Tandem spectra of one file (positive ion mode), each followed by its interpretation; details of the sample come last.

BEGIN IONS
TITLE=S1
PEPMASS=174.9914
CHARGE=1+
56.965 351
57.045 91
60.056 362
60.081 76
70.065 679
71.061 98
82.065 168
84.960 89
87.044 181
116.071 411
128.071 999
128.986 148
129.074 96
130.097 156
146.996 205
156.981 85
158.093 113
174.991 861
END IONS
Mass differences fit CO to 146.996, CH2O2 to 128.986. tR 23 s.

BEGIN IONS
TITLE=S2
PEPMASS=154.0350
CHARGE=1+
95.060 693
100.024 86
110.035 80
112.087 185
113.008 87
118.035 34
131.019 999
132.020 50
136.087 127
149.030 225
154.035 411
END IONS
Small ions: 110.035 C4H4N3O+. tR 20 s.

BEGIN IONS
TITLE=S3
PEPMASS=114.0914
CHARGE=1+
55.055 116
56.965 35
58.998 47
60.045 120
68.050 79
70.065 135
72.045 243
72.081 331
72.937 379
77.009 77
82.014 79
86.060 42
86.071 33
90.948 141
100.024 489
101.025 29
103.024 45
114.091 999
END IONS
Composition C6H12NO+; not identified further. May be an in-source fragment. tR 18 s.

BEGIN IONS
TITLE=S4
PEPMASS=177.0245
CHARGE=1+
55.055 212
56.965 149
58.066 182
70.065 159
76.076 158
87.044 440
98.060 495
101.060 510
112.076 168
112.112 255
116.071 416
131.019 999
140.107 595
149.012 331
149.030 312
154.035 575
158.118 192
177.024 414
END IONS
Mass differences fit CO to 149.030, CH2O2 to 131.019. tR 20 s.

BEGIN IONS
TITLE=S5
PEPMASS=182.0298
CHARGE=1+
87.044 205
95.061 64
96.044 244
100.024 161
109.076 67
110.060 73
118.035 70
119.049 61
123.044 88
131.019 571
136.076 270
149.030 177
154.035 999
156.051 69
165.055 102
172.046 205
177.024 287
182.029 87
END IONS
Mass differences fit CO to 154.035. tR 23 s.

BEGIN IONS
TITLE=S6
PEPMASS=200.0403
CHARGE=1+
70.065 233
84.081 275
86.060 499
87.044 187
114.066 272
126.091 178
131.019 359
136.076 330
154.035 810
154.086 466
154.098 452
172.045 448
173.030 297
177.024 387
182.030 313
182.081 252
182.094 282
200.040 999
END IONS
Mass differences fit H2O to 182.030, HCN to 173.030, CO to 172.045, CH2O2 to 154.035. tR 23 s.

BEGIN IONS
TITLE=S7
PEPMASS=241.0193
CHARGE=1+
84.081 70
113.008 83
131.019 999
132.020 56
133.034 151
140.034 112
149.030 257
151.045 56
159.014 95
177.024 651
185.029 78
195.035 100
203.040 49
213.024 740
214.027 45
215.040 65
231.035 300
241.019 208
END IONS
Mass differences fit CO to 213.024. tR 22 s.

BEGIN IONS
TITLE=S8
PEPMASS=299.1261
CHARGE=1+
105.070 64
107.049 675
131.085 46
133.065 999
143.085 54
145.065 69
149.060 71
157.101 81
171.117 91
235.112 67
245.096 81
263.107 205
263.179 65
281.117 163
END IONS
[M+H]+ of C18H18O4, probably Enterolactone, O=C1OCC(Cc2cccc(O)c2)C1Cc1cccc(O)c1. Class: Furanoid lignans. Estimated probability 0.78. tR 256 s.
Candidates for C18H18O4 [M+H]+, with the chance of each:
  Enterolactone, O=C1OCC(Cc2cccc(O)c2)C1Cc1cccc(O)c1 78%
  not listed 22%
Annotated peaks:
  281.117: C18H17O3+ (H2O lost)
  263.107: C18H15O2+ (2 H2O lost)
  245.096: C18H13O+ (3 H2O lost)
  235.112: C17H15O+ (CH2O2 + H2O lost)
  171.117: C13H15+ (C5H4O4 lost)
  157.101: C12H13+ (C6H6O4 lost)
  149.060: C9H9O2+ (C9H10O2 lost)
  145.065: C10H9O+ (C8H10O3 lost)
  143.085: C11H11+ (C7H8O4 lost)
  133.065: C9H9O+ (C9H10O3 lost)
  131.085: C10H11+ (C8H8O4 lost)
  107.049: C7H7O+ (*Cc1cccc(O)c1)
  105.070: C8H9+ (C10H10O4 lost)

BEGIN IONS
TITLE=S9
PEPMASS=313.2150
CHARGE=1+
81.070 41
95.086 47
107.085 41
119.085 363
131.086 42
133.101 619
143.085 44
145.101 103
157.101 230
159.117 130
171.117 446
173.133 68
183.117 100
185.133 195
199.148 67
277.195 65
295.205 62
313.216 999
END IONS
Ion formula probably C21H29O2+. Estimated probability 0.81. tR 297 s.
Annotated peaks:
  313.216: C21H29O2+ precursor
  295.205: C21H27O+ (H2O lost)
  277.195: C21H25+ (2 H2O lost)
  199.148: C15H19+ (C6H10O2 lost)
  185.133: C14H17+ (C7H12O2 lost)
  183.117: C14H15+ (C7H14O2 lost)
  173.133: C13H17+ (C8H12O2 lost)
  171.117: C13H15+ (C8H14O2 lost)
  159.117: C12H15+ (C9H14O2 lost)
  157.101: C12H13+ (C9H16O2 lost)
  145.101: C11H13+ (C10H16O2 lost)
  143.085: C11H11+ (C10H18O2 lost)
  133.101: C10H13+ (C11H16O2 lost)
  131.086: C10H11+ (C11H18O2 lost)
  119.085: C9H11+ (C12H18O2 lost)
  107.085: C8H11+
  95.086: C7H11+
  81.070: C6H9+

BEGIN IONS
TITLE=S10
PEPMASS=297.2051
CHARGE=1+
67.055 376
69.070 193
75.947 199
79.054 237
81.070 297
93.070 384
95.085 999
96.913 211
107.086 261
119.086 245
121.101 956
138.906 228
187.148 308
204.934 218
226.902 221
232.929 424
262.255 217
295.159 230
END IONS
Small ions: 121.101 C9H13+, 119.086 C9H11+, 107.086 C8H11+, 95.085 C7H11+, 93.070 C7H9+, 81.070 C6H9+, 79.054 C6H7+, 69.070 C5H9+, 67.055 C5H7+. tR 253 s.

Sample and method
Sample origin: Mus musculus
MS platform: Q Exactive
Treatment: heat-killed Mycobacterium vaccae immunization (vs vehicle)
Material: feces
Time: day -1
Setting: chronic disruption of rhythms
Latitude and longitude as deposited: 40.10 N, 107.25 W
Method: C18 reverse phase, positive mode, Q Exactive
Social defeat: SHC
Strain: C57BL/6N
Data set: ONR Primary - Stool
